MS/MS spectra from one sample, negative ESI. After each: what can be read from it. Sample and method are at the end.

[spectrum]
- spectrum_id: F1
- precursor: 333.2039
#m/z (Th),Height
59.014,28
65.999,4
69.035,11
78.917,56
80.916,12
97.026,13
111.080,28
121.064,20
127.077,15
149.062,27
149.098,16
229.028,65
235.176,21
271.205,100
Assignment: Composition C20H29O4-; not identified further. This scan alone may not settle the call. Eluted at 1.0 min. CE 30.
Assigned peaks: 271.205: C19H27O- (loss of CH2O3) | 149.098: C10H13O- | 149.062: C9H9O2- | 127.077: C7H11O2- | 111.080: C7H11O- | 69.035: C4H5O- | 59.014: C2H3O2-

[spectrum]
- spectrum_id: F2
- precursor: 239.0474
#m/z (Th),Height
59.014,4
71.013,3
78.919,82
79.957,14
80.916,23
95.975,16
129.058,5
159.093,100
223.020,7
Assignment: [M-H]- of C10H12N2O3S, probably 2-(1H-indol-3-yl)ethylsulfamic acid, O=S(=O)(O)NCCc1c[nH]c2ccccc12. Class: Indoles and derivatives. Eluted at 1.0 min. CE 30.
Assigned peaks: 223.020: C9H7N2O3S- (loss of CH4) | 159.093: C10H11N2- from *NCCc1c[nH]c2ccccc12
Chance of each structure for C10H12N2O3S [M-H]-: 2-(1H-indol-3-yl)ethylsulfamic acid, O=S(=O)(O)NCCc1c[nH]c2ccccc12 (74%) | not listed (26%)

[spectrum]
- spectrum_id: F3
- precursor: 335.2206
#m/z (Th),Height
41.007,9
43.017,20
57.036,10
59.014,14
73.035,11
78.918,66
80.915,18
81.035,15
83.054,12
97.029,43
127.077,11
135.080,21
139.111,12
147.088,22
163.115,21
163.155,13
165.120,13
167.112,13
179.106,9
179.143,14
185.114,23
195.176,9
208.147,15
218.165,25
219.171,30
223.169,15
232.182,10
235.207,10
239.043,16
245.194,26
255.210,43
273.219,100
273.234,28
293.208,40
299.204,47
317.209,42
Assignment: Ion C20H31O4-, likely [M-H]- of C20H32O4; structure open. Eluted at 1.0 min. CE 30.
Assigned peaks: 317.209: C20H29O3- (loss of H2O) | 299.204: C20H27O2- (loss of 2 H2O) | 273.219: C19H29O- (loss of CH2O3) | 255.210: C19H27- (loss of CH4O4) | 235.207: C16H27O- | 223.169: C14H23O2- | 195.176: C13H23O- | 179.143: C12H19O- | 179.106: C11H15O2- | 139.111: C9H15O- | 135.080: C9H11O- | 127.077: C7H11O2- | 97.029: C5H5O2- | 81.035: C5H5O- | 59.014: C2H3O2- | 57.036: C3H5O-

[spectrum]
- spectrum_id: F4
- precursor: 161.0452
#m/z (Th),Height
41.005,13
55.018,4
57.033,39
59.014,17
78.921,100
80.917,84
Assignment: Ion C6H9O5-, likely [M-H]- of C6H10O5; structure open. Some main peaks are unassigned, so the spectrum may be mixed. Eluted at 1.0 min. CE 30.

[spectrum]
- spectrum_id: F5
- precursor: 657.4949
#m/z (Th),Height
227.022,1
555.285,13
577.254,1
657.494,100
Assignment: Best ion formula, uncertain: C36H70N2O6P-. This scan alone may not settle the call. Eluted at 1.0 min. CE 30.

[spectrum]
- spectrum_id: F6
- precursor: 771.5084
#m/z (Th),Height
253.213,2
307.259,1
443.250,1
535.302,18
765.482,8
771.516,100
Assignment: Ion C42H76O10P-, likely [M-H]- of C42H77O10P; structure open. This scan alone may not settle the call. Eluted at 1.0 min. CE 30.
Assigned peaks: 771.516: C42H76O10P- (precursor) | 535.302: C26H48O9P-

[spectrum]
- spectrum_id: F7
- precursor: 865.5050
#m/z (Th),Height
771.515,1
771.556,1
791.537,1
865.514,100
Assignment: Best ion formula, uncertain: C42H79N2O12P2-. This ion alone may not settle the call. Eluted at 1.0 min. CE 30.

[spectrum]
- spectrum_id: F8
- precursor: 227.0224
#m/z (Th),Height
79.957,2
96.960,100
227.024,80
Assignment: Ion C6H11O7S-, likely [M-H]- of C6H12O7S; structure open. Eluted at 1.0 min. CE 30.
Assigned peaks: 227.024: C6H11O7S- (precursor) | 96.960: HO4S-

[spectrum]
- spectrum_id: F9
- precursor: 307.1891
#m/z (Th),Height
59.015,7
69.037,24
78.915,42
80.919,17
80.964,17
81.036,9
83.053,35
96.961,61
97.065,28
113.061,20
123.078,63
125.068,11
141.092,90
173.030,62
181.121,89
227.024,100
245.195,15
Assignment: Best ion formula, uncertain: C18H27O4-. This scan alone may not settle the call. Some main peaks are unassigned, so the spectrum may be mixed. Eluted at 1.0 min. CE 30.

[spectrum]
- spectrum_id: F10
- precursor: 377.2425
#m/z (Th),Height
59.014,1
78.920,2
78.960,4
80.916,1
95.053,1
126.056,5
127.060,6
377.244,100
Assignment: Composition C19H38O5P-; not identified further. This scan alone may not settle the call. Eluted at 1.0 min. CE 30.

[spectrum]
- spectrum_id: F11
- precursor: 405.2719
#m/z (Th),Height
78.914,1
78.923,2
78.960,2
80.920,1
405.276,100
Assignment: Best ion formula, uncertain: C21H42O5P-. This scan alone may not settle the call. Eluted at 1.0 min. CE 30.

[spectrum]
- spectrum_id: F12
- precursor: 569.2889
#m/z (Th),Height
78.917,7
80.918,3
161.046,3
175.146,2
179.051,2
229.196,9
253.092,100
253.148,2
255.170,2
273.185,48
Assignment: Tentatively the lipid MGMG 18:5 (C27H42O9, [M+CH3COO]-). Eluted at 1.0 min. CE 30.
Assigned peaks: 273.185: C18H25O2- | 253.092: C9H17O8- | 229.196: C17H25-

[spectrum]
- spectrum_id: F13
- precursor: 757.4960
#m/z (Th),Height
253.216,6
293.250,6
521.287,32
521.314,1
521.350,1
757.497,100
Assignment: Tentative formulas, best first: C41H74O10P-, score 0.58. Top candidate: [M-H]- of C41H75O10P. If C41H74O10P-: fragments: 521.287 C25H46O9P-, 293.250 C19H33O2-, 253.216 C16H29O2-. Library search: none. Eluted at 1.0 min. CE 30.

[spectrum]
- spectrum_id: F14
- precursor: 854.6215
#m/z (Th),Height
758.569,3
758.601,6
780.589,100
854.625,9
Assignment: Ion C48H89NO9P-, likely [M+CH3COO]- of C46H86NO7P; structure open. Class: Glycerophospholipids. This scan alone may not settle the call. Eluted at 1.0 min. CE 30.

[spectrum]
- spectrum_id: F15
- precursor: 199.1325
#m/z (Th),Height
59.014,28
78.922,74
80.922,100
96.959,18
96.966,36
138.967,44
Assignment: Best ion formula, uncertain: C11H19O3-. This scan alone may not settle the call. Some main peaks are unassigned, so the spectrum may be mixed. Eluted at 1.0 min. CE 30.

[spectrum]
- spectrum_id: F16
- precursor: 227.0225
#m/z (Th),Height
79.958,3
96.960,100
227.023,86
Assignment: Ion C6H11O7S-, likely [M-H]- of C6H12O7S; structure open. Eluted at 1.0 min. CE 30.
Assigned peaks: 227.023: C6H11O7S- (precursor) | 96.960: HO4S-

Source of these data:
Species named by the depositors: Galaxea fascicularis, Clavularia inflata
Acquired on: ABI Sciex 6600 TripleTOF
Material: whole coral holobiont
Time: 72 h
Treatment: heat stress (33 °C)
Method: HILIC, negative mode
Sample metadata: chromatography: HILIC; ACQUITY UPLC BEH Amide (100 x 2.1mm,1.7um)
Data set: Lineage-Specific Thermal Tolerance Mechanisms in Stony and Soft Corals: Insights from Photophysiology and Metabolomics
